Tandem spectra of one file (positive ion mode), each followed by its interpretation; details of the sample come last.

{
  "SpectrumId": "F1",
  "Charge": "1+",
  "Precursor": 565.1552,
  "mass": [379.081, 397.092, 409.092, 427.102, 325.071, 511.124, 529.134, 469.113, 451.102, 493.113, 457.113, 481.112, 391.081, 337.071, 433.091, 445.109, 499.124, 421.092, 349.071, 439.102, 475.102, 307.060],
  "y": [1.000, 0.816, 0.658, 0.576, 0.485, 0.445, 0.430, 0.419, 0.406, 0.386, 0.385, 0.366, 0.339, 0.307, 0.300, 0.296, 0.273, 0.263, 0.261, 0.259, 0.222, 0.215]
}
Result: Composition C26H29O14+; not identified further. Likely class: Flavonoids. Confidence 1.00. tR 4.1 min.
Annotated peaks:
  m/z 307.060 C18H11O5+
  m/z 325.071 C18H13O6+
  m/z 337.071 C19H13O6+
  m/z 397.092 C21H17O8+
  m/z 421.092 C23H17O8+
  m/z 427.102 C22H19O9+
  m/z 433.091 C24H17O8+
  m/z 439.102 C23H19O9+
  m/z 451.102 C24H19O9+
  m/z 457.113 C23H21O10+
  m/z 469.113 C24H21O10+
  m/z 475.102 C26H19O9+
  m/z 481.112 C25H21O10+
  m/z 493.113 C26H21O10+
  m/z 499.124 C25H23O11+
  m/z 511.124 C26H23O11+
  m/z 529.134 C26H25O12+

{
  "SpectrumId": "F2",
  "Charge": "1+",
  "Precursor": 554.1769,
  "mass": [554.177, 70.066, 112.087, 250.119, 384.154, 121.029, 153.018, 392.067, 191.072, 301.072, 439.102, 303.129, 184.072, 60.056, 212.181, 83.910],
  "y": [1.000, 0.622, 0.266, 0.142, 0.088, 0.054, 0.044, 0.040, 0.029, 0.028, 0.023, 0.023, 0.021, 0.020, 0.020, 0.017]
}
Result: Formula candidates: C27H28N3O10+, score 0.11. Small ions: 70.066 C4H8N+. tR 4.2 min.

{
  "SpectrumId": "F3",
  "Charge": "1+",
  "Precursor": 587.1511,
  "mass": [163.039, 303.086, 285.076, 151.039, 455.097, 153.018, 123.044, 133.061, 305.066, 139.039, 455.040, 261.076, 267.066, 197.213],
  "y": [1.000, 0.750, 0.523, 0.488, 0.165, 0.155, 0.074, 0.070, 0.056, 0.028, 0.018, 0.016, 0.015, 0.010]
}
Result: Formula candidates: C27H27N2O13+, score 0.30. Small ions: 123.044 C7H7O2+. tR 4.2 min.

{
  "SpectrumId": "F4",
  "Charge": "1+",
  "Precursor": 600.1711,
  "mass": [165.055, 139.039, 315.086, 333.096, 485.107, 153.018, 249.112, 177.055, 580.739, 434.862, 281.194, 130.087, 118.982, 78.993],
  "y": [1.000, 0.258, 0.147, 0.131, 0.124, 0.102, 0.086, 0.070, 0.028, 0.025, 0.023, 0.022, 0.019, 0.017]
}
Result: Best ion formula, uncertain: C29H30NO13+. Confidence 0.84. tR 4.2 min.
Annotated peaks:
  m/z 139.039 C7H7O3+
  m/z 153.018 C7H5O4+
  m/z 165.055 C9H9O3+
  m/z 177.055 C10H9O3+
  m/z 249.112 C14H17O4+
  m/z 315.086 C17H15O6+
  m/z 333.096 C17H17O7+
  m/z 485.107 C24H21O11+

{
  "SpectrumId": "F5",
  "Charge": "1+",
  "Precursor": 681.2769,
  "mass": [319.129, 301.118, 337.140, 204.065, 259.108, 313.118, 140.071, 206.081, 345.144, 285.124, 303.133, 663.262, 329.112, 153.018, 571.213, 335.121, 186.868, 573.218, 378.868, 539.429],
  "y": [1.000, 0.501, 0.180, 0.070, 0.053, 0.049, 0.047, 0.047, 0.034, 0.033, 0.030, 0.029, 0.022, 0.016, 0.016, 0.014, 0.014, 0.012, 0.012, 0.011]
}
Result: Formula candidates: C34H41N4O11+, score 0.21. tR 4.2 min.

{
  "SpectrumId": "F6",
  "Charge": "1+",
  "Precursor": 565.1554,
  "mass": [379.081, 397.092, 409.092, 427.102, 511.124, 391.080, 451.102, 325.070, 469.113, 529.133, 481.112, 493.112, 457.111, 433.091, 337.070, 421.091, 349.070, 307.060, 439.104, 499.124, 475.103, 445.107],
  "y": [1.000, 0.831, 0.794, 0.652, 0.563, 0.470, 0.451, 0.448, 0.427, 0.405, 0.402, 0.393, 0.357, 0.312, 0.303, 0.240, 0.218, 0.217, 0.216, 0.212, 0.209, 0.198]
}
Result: Composition C26H29O14+; not identified further. Likely class: Flavonoids. Confidence 1.00. tR 4.2 min.
Annotated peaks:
  m/z 307.060 C18H11O5+
  m/z 325.070 C18H13O6+
  m/z 337.070 C19H13O6+
  m/z 397.092 C21H17O8+
  m/z 421.091 C23H17O8+
  m/z 427.102 C22H19O9+
  m/z 433.091 C24H17O8+
  m/z 439.104 C23H19O9+
  m/z 451.102 C24H19O9+
  m/z 457.111 C23H21O10+
  m/z 469.113 C24H21O10+
  m/z 475.103 C26H19O9+
  m/z 481.112 C25H21O10+
  m/z 493.112 C26H21O10+
  m/z 499.124 C25H23O11+
  m/z 511.124 C26H23O11+
  m/z 529.133 C26H25O12+

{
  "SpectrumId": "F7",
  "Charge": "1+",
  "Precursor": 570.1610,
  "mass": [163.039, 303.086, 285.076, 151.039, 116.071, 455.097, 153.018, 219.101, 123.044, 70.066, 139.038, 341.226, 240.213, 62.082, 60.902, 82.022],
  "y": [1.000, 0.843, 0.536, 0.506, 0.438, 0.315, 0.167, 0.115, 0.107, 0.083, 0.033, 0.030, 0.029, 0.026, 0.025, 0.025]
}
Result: Best ion formula, uncertain: C28H28NO12+. Confidence 0.51. tR 4.2 min.
Annotated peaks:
  m/z 70.066 C4H8N+
  m/z 116.071 C5H10NO2+
  m/z 123.044 C7H7O2+
  m/z 151.039 C8H7O3+
  m/z 153.018 C7H5O4+
  m/z 163.039 C9H7O3+
  m/z 219.101 C13H15O3+
  m/z 285.076 C16H13O5+
  m/z 303.086 C16H15O6+
  m/z 455.097 C23H19O10+

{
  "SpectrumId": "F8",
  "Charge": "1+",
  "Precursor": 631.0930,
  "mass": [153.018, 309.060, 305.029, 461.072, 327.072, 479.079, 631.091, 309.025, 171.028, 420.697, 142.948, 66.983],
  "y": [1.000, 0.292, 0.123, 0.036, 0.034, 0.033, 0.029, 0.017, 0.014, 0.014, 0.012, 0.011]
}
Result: Ion C28H23O17+, likely [M+H]+ of C28H22O17; structure open. Likely class: Depsides and depsidones. Confidence 0.76. tR 4.2 min.
Annotated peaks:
  m/z 153.018 C7H5O4+
  m/z 305.029 C14H9O8+
  m/z 309.060 C14H13O8+
  m/z 631.091 C28H23O17+ precursor

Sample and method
Sample origin: Hoffmannseggia drepanocarpa
Instrument: Orbitrap Fusion
Setting: botanical garden, adult live plants
Data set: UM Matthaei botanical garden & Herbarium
Tags: Plant peptides
